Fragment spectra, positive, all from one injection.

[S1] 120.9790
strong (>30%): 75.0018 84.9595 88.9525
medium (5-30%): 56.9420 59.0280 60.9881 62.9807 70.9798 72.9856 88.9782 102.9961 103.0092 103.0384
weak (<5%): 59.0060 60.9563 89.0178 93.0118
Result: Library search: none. No formula scored well. Losses from the precursor: CH4O to 88.9525. Retention 6.9 min.

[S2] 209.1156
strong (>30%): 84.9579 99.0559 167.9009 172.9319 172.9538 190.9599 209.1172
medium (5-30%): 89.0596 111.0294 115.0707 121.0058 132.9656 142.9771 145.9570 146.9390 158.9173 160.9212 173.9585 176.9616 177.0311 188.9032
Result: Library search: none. No formula scored well. Retention 7.5 min.

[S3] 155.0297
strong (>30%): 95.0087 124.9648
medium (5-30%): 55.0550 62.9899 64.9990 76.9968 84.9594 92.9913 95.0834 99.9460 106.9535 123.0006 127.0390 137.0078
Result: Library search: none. No formula scored well. Losses from the precursor: C2H4O2 to 95.0087. Retention 6.8 min.

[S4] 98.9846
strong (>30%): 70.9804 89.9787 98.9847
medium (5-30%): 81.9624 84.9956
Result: Likely inorganic or metal-containing ion. This scan alone may not settle the call. Confidence 0.72. Retention 7.5 min.

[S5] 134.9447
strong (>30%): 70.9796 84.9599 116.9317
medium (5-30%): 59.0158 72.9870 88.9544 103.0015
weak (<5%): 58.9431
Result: Likely inorganic or metal-containing ion. Confidence 0.80. Retention 7.1 min.

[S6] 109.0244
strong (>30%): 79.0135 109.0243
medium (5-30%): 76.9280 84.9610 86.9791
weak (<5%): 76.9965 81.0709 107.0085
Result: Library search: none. No formula scored well. Losses from the precursor: CH2O to 79.0135. Retention 7.1 min.

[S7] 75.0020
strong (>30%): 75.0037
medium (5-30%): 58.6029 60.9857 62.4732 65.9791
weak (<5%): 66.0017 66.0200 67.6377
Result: Likely inorganic or metal-containing ion. Confidence 0.80. Retention 7.7 min.

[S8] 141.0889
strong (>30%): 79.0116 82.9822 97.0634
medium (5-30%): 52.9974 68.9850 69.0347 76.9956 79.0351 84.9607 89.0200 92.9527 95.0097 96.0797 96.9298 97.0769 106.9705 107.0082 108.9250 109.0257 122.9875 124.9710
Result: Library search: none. No formula scored well. Retention 6.9 min.

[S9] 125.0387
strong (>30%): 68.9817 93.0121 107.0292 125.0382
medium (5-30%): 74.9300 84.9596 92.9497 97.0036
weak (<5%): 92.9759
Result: Reads as aluminium adduct ion (AlC2H10O4+). Confidence 0.79. Retention 6.8 min.

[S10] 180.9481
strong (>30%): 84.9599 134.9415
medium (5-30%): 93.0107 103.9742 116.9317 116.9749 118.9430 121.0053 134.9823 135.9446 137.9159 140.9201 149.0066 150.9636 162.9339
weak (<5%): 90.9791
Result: Likely inorganic or metal-containing ion. Confidence 0.80. Retention 7.2 min.

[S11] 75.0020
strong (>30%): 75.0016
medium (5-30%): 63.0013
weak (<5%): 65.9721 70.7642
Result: Ion CH3N2S+, likely [M+H]+ of CH2N2S; structure open. Confidence 0.79. Retention 6.8 min.

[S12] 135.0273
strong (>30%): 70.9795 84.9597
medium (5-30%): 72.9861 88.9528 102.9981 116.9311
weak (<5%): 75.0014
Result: Likely inorganic or metal-containing ion. Confidence 0.80. Retention 7.1 min.

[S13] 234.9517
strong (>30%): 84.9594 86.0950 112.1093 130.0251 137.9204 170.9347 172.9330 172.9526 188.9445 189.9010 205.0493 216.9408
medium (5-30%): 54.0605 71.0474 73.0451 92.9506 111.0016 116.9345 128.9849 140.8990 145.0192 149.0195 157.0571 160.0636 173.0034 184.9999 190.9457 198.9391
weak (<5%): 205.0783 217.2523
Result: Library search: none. No formula scored well. Losses from the precursor: H2O to 216.9408, CH2O2 to 188.9445, CH2O2 + H2O to 170.9347. Retention 7.0 min.

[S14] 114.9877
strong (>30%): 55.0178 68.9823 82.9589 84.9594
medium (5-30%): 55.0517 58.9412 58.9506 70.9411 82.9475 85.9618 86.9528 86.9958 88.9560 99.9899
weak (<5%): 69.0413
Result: Likely inorganic or metal-containing ion. This scan alone may not settle the call. Confidence 0.62. Retention 7.2 min.

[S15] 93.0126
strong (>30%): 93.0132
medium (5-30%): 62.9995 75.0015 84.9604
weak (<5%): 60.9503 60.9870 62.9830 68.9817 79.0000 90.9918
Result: Likely inorganic or metal-containing ion. This scan alone may not settle the call. Confidence 0.66. Retention 7.3 min.

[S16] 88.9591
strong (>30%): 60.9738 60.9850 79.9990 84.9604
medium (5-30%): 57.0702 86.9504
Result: Likely inorganic or metal-containing ion. Confidence 0.80. Retention 6.9 min.

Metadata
Acquired on: 6545 Q-TOF LC/MS
Sample: run type: blank
Data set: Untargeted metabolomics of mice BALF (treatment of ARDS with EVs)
